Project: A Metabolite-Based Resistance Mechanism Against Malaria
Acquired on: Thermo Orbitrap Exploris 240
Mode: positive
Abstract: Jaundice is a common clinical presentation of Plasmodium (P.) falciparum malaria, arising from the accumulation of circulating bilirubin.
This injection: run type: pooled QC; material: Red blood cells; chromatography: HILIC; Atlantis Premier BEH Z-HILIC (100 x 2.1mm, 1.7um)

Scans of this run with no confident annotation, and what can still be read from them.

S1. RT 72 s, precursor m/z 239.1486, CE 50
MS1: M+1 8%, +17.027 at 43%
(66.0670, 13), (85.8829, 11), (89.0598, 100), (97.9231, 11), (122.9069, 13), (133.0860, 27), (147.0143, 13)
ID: [M+H]+ of C10H22O6; best candidate, uncertain: pentaethylene glycol, OCCOCCOCCOCCOCCO.
Peak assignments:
- m/z 89.0598 C4H9O2+ (loss of C6H14O4)
- m/z 133.0860 C6H13O3+ (loss of C4H10O3)
Possible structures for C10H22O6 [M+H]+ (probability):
- pentaethylene glycol, OCCOCCOCCOCCOCCO 57%
- other 43%

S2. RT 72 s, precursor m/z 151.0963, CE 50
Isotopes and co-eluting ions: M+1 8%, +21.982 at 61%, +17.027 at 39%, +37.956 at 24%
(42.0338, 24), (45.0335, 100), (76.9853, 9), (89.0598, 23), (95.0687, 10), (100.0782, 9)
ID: [M+H]+ of C6H14O4; best candidate, uncertain: Triethylene glycol, OCCOCCOCCO.
Peak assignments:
- m/z 45.0335 C2H5O+ (loss of C4H10O3)
- m/z 89.0598 C4H9O2+ (loss of C2H6O2)
Possible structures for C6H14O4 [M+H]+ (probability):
- Triethylene glycol, OCCOCCOCCO 54%
- other 46%

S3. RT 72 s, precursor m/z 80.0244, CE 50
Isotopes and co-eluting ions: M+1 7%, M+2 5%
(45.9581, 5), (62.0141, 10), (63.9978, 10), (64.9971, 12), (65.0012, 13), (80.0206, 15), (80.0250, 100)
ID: Ion formula C2H7OS+; adduct and structure open. The selected precursor is its M+1 isotope peak.

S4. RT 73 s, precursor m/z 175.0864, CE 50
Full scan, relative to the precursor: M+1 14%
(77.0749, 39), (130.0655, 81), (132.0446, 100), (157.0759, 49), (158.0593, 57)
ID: C10H11N2O+; most likely C10H10N2O as [M+H]+. No structure assigned.
Peak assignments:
- m/z 130.0655 C9H8N+ (loss of CH3NO)
- m/z 132.0446 C8H6NO+ (loss of C2H5N)
- m/z 157.0759 C10H9N2+ (loss of H2O)
- m/z 158.0593 C10H8NO+ (loss of NH3)
Possible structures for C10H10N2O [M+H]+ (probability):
- Cc1cc(=O)[nH]c2cc(N)ccc12 21%
- other 79%

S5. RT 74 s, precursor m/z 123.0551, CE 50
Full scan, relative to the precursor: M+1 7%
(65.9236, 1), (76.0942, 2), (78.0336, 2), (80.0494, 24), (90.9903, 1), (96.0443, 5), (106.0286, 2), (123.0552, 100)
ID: [M+H]+ of C6H6N2O; probably Nicotinamide, NC(=O)c1cccnc1 or a near isomer. Likely class: Pyridines and derivatives.
Peak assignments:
- m/z 78.0336 C5H4N+ (loss of CH3NO)
- m/z 80.0494 C5H6N+ (loss of HNCO)
- m/z 96.0443 C5H6NO+ (loss of HCN)
- m/z 106.0286 C6H4NO+ (loss of NH3)
- m/z 123.0552 precursor
Possible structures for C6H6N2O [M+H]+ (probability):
- Nicotinamide, NC(=O)c1cccnc1 44%
- other 56%

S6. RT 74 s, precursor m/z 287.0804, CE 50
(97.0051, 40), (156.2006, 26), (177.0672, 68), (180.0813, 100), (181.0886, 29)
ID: Tentative composition C9H21O6P2+. A better scan would help confirm this. The spectrum may be mixed.

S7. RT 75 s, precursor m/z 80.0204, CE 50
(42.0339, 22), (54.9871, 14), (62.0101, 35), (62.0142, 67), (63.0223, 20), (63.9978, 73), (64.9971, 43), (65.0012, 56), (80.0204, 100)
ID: Precursor loses H2O to 62.0101. Formula: undetermined. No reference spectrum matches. The spectrum may be mixed.

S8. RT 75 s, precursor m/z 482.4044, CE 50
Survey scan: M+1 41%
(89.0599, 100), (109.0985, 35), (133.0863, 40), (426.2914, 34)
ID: C25H56NO7+; most likely C25H52O7 as [M+NH4]+. No structure assigned. A better scan would help confirm this.
Possible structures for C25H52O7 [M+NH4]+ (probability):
- CCCCCCCCCCCCCOCCOCCOCCOCCOCCOCCO 23%
- CC(C)CCCCCCCCCCOCCOCCOCCOCCOCCOCCO 4%
- other 73%

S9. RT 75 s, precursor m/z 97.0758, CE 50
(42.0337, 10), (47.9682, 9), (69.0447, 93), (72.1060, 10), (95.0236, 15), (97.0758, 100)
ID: C5H9N2+; most likely C5H8N2 as [M+H]+. No structure assigned. The spectrum may be mixed.
Peak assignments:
- m/z 42.0337 C2H4N+ (loss of C3H5N)
- m/z 69.0447 C3H5N2+ (loss of C2H4)
- m/z 97.0758 precursor

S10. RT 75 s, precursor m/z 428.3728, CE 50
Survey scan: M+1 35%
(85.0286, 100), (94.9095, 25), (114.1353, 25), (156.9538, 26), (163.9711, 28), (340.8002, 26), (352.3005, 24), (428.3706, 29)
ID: Tentative composition C25H50NO4+.

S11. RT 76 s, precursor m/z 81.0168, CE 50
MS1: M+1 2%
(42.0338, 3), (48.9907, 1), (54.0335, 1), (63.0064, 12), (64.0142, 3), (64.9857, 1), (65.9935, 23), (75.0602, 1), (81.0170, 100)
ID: Precursor loses H2O to 63.0064. Formula: undetermined. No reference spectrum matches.

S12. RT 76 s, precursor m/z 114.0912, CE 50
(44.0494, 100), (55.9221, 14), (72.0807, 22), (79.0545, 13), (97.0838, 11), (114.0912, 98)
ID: C6H12NO+; most likely C6H11NO as [M+H]+. No structure assigned. The spectrum may be mixed.
Peak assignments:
- m/z 44.0494 C2H6N+ (loss of C4H6O)
- m/z 72.0807 C4H10N+ (loss of C2H2O)
- m/z 79.0545 C6H7+ (loss of H2O + NH3)
- m/z 114.0912 precursor
Possible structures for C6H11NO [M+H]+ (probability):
- 1-(2,3-dimethylaziridin-1-yl)ethanone, CC(=O)N1C(C)C1C 28%
- 1-(2,2-dimethylaziridin-1-yl)ethanone, CC(=O)N1CC1(C)C 7%
- other 65%

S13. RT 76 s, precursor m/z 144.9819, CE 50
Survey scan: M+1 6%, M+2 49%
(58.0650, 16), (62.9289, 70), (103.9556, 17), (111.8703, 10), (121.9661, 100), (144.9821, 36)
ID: Likely inorganic or metal-containing ion.

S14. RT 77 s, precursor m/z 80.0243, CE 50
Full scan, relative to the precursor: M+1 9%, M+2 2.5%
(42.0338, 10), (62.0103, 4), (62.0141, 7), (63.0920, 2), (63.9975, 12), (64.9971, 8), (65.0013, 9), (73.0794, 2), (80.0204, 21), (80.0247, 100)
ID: Ion formula C2H7OS+; adduct and structure open. The selected precursor is its M+1 isotope peak.

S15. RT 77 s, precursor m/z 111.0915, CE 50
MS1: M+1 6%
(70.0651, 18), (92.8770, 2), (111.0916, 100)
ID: Ion formula C6H11N2+; adduct and structure open. A better scan would help confirm this.
Peak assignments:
- m/z 70.0651 C4H8N+ (loss of C2H3N)
- m/z 111.0916 precursor
